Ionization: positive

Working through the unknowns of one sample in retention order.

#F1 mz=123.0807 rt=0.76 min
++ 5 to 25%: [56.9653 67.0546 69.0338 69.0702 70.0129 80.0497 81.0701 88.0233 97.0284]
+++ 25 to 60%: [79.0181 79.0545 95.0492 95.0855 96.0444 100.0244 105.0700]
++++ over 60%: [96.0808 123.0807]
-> Likely formula C8H10O ([M+H]+, ion C8H11O+).
Possible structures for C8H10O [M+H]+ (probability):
0.06 2-Methylbenzyl alcohol, Cc1ccccc1CO
0.03 4-Ethylphenol, CCc1ccc(O)cc1
0.03 1-Phenylethanol, CC(O)c1ccccc1
0.88 none of these
Fragment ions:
67.0546 C5H7+
69.0338 C4H5O+
69.0702 C5H9+
79.0181 C5H3O+
79.0545 C6H7+
81.0701 C6H9+
95.0492 C6H7O+
95.0855 C7H11+
105.0700 C8H9+
123.0807 C8H11O+ precursor

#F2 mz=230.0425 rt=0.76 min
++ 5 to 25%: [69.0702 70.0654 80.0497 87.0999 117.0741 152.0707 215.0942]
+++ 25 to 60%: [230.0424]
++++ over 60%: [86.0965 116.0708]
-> Best ion formula, uncertain: C10H9NNaO4+. Another ion of the same compound would help confirm this.

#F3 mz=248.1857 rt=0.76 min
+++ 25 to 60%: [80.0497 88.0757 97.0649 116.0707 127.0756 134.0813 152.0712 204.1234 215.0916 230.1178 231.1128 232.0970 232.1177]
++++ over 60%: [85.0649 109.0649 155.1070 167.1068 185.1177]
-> Best ion formula, uncertain: C12H26NO4+.
Possible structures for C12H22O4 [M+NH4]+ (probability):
0.06 10-ethoxy-10-oxodecanoic acid, CCOC(=O)CCCCCCCCC(=O)O
0.06 ethyl 5-[(4S)-2,2-dimethyl-1,3-dioxolan-4-yl]pentanoate, CCOC(=O)CCCCC1COC(C)(C)O1
0.88 none of these
Fragment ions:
80.0497 C5H6N+
85.0649 C5H9O+
88.0757 C4H10NO+
97.0649 C6H9O+
109.0649 C7H9O+
116.0707 C5H10NO2+
127.0756 C7H11O2+
134.0813 C5H12NO3+
155.1070 C9H15O2+
167.1068 C10H15O2+
185.1177 C10H17O3+
204.1234 C9H18NO4+

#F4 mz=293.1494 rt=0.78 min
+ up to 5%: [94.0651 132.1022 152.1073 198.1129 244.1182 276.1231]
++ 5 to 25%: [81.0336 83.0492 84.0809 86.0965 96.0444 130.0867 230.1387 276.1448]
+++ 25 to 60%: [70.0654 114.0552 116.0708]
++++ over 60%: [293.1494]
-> Likely formula C15H20N2O4 ([M+H]+, ion C15H21N2O4+). A better scan would help confirm this.
Fragment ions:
70.0654 C4H8N+
81.0336 C5H5O+
83.0492 C5H7O+
84.0809 C5H10N+
86.0965 C5H12N+
94.0651 C6H8N+
96.0444 C5H6NO+
114.0552 C5H8NO2+
116.0708 C5H10NO2+
130.0867 C6H12NO2+
132.1022 C6H14NO2+
152.1073 C9H14NO+
198.1129 C10H16NO3+
276.1231 C15H18NO4+
293.1494 C15H21N2O4+ precursor

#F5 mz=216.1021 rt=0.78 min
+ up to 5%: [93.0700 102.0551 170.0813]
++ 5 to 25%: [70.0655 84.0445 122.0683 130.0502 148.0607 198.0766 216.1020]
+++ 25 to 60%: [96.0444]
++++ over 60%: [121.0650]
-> Best ion formula, uncertain: C13H14NO2+.
Fragment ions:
70.0655 C4H8N+
84.0445 C4H6NO+
93.0700 C7H9+
96.0444 C5H6NO+
102.0551 C4H8NO2+
121.0650 C8H9O+
216.1020 C13H14NO2+ precursor

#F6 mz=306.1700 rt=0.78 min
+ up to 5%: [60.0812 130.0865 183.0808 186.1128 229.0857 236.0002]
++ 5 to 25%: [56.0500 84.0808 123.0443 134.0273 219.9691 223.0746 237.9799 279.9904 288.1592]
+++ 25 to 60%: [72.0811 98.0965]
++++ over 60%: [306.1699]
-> Best ion formula, uncertain: C17H24NO4+.
Fragment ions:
56.0500 C3H6N+
60.0812 C3H10N+
72.0811 C4H10N+
84.0808 C5H10N+
98.0965 C6H12N+
123.0443 C7H7O2+
130.0865 C6H12NO2+
186.1128 C9H16NO3+
229.0857 C14H13O3+
288.1592 C17H22NO3+
306.1699 C17H24NO4+ precursor

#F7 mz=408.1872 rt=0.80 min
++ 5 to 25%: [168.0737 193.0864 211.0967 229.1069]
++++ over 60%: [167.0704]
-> [M+NH4]+ of C17H26O10; a weak lead is COc1cc(CC(O)CO)cc(OC)c1OC1OC(CO)C(O)C(O)C1O or something close to it.
Possible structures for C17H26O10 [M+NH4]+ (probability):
0.52 COc1cc(CC(O)CO)cc(OC)c1OC1OC(CO)C(O)C(O)C1O
0.10 Todatriol glucoside, COc1cc(CC(O)COC2OC(CO)C(O)C(O)C2O)cc(O)c1OC
0.06 COc1cc(CC(O)COC2OC(CO)C(O)C(O)C2O)cc(OC)c1O
0.32 none of these
Fragment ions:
167.0704 C9H11O3+
193.0864 C11H13O3+
211.0967 C11H15O4+
229.1069 C11H17O5+

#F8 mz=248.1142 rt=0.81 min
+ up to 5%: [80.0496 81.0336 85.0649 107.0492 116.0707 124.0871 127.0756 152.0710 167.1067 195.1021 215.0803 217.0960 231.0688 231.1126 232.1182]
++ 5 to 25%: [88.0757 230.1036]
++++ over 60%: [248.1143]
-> Best ion formula, uncertain: C11H14N5O2+.
Fragment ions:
80.0496 C5H6N+
81.0336 C5H5O+
85.0649 C5H9O+
88.0757 C4H10NO+
107.0492 C7H7O+
116.0707 C5H10NO2+
124.0871 C6H10N3+
127.0756 C7H11O2+
152.0710 C8H10NO2+
215.0803 C10H9N5O+•
217.0960 C10H11N5O+•
230.1036 C11H12N5O+
231.1126 C11H13N5O+•
248.1143 C11H14N5O2+ precursor
